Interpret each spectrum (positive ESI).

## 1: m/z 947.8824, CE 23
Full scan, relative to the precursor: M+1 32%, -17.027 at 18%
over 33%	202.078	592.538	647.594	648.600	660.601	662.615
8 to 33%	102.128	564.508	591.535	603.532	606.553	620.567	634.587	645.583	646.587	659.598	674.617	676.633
The ion is C60H116NO6+. What was isolated is the M+1 isotope of that ion. RT 13.3 min.

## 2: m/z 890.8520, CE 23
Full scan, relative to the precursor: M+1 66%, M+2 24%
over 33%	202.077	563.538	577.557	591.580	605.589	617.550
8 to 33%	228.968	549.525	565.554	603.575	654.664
Tentative composition C57H112NO5+. RT 13.3 min.

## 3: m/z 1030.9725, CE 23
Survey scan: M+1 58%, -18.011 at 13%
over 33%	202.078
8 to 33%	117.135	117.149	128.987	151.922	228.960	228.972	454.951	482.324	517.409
Tentative composition C66H128NO6+. A better scan would help confirm this. Much of the strong signal is not assigned to this ion. RT 13.3 min.

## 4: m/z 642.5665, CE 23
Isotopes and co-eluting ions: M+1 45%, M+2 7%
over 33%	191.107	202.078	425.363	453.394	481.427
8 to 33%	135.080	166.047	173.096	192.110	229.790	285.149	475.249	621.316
The ion is C38H76NO6+. RT 13.3 min.

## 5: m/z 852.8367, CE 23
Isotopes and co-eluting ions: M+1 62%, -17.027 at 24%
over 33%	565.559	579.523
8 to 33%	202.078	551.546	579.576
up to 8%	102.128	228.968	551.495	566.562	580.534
Tentative composition C54H110NO5+. RT 13.3 min.

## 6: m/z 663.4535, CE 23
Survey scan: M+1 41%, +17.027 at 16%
over 33%	551.328 [C34H48O4P+]	607.391 [C38H56O4P+ (loss of C4H8)]	663.452 [C42H64O4P+ precursor]
8 to 33%	495.265 [C30H40O4P+]
up to 8%	380.353	381.354	608.395
[M+H]+ of C42H63O4P, probably Tris(2,4-di-tert-butylphenyl)phosphate, CC(C)(C)c1ccc(OP(=O)(Oc2ccc(C(C)(C)C)cc2C(C)(C)C)Oc2ccc(C(C)(C)C)cc2C(C)(C)C)c(C(C)(C)C)c1. Likely class: Organic phosphoric acids and derivatives. Estimated probability 0.78. RT 13.4 min.
Possible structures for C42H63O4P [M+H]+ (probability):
Tris(2,4-di-tert-butylphenyl)phosphate, CC(C)(C)c1ccc(OP(=O)(Oc2ccc(C(C)(C)C)cc2C(C)(C)C)Oc2ccc(C(C)(C)C)cc2C(C)(C)C)c(C(C)(C)C)c1 0.78
none of these 0.22

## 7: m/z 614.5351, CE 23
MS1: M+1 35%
over 33%	397.330 [C24H45O4+]	425.363 [C26H49O4+]	453.394 [C28H53O4+]
8 to 33%	89.060	144.829	156.984	211.797	225.926	236.824	357.069	363.894	386.368	491.313
C36H72NO6+; most likely C36H68O6 as [M+NH4]+. No structure assigned. A better scan would help confirm this. Estimated probability 0.93. RT 13.4 min.

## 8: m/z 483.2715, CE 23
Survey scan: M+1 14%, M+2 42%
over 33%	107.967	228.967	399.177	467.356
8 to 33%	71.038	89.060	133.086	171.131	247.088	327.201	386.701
No confident formula. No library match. RT 13.4 min.

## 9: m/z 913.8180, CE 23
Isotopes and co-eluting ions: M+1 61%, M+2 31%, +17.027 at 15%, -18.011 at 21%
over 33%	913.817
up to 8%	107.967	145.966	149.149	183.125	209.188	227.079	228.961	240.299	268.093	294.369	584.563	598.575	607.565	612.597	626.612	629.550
Tentative composition C57H110NaO6+. A better scan would help confirm this. RT 13.4 min.

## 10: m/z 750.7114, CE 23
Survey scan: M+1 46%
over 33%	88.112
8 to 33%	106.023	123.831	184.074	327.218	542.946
Tentative composition C51H92NO2+. A better scan would help confirm this. Estimated probability 0.86. RT 13.4 min.

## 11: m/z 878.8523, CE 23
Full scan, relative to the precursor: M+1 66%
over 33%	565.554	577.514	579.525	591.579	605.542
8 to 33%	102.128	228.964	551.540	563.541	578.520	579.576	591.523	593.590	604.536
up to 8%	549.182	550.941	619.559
The ion is C56H112NO5+. RT 13.4 min.

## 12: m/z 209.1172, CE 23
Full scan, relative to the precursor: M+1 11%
over 33%	135.080 [C9H11O+ (loss of C3H6O2)]	209.117 [C12H17O3+ precursor]
up to 8%	149.023
C12H17O3+; most likely C12H16O3 as [M+H]+. No structure assigned. Estimated probability 0.84. RT 13.4 min.

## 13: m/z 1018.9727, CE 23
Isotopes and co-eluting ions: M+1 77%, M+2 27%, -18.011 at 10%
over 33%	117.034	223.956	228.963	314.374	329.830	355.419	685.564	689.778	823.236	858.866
Tentative composition C65H128NO6+. Much of the strong signal is not assigned to this ion. RT 13.4 min.

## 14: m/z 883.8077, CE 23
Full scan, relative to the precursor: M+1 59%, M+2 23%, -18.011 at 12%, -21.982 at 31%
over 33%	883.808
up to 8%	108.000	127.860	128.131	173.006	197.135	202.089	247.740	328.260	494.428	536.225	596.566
The ion is C56H108NaO5+. Another ion of the same compound would help confirm this. RT 13.5 min.

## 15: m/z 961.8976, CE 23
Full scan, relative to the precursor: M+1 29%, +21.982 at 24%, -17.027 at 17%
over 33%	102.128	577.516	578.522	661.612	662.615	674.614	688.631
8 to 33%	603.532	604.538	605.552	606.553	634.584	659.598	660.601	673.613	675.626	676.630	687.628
The ion is C61H118NO6+. What was isolated is the M+1 isotope of that ion. RT 13.5 min.

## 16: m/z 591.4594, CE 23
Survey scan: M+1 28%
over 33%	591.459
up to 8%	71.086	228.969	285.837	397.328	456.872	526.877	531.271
Tentative composition C34H64NaO6+. A better scan would help confirm this. RT 13.5 min.

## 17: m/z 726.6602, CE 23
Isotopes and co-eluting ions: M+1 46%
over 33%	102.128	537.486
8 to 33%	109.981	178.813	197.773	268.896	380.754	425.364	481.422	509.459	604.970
Tentative composition C44H88NO6+. RT 13.5 min.

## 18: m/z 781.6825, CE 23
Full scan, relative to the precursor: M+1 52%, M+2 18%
over 33%	781.682 [C53H90NaO2+ precursor]
8 to 33%	413.339 [C26H46NaO2+]
up to 8%	86.078	184.073	354.382	398.219
Tentatively the lipid CE 26:3 (C53H90O2, [M+Na]+). Another ion of the same compound would help confirm this. Estimated probability 0.69. RT 13.5 min.

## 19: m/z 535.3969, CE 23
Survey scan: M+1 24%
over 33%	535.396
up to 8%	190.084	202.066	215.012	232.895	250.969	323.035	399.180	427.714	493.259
Tentative composition C30H56NaO6+. Another ion of the same compound would help confirm this. RT 13.5 min.

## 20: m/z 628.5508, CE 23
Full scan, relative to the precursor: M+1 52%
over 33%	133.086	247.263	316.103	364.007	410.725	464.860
Tentative composition C37H74NO6+. A better scan would help confirm this. Much of the strong signal is not assigned to this ion. RT 13.5 min.

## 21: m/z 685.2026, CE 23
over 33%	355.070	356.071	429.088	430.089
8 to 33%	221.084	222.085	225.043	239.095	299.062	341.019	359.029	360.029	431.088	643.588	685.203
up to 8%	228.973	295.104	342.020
Reads as siloxane background ion. Estimated probability 0.95. The spectrum may be mixed. RT 13.5 min.

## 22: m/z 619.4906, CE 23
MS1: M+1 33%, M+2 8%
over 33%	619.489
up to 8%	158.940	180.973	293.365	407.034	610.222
The ion is C36H68NaO6+. Another ion of the same compound would help confirm this. RT 13.5 min.

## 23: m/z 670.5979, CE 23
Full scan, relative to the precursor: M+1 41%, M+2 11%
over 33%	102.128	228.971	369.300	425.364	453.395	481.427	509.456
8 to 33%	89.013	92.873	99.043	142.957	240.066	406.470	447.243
The ion is C40H80NO6+. RT 13.5 min.

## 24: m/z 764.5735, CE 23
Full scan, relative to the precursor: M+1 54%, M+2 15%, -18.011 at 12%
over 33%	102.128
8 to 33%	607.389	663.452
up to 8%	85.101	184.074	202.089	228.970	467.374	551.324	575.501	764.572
No confident formula. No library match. RT 13.5 min.

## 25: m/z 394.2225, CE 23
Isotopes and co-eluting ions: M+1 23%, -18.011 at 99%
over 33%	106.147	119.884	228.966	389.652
Tentative composition C21H32NO6+. A better scan would help confirm this. RT 13.5 min.

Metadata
Organism: Homo sapiens
MS platform: Thermo Orbitrap Exploris 240
Treatment: HCMV infection (TB40/E-GFP)
Strain: HFF-hTERT fibroblasts
Time: 72 hours post infection
Material: cultured fibroblast cells
Sample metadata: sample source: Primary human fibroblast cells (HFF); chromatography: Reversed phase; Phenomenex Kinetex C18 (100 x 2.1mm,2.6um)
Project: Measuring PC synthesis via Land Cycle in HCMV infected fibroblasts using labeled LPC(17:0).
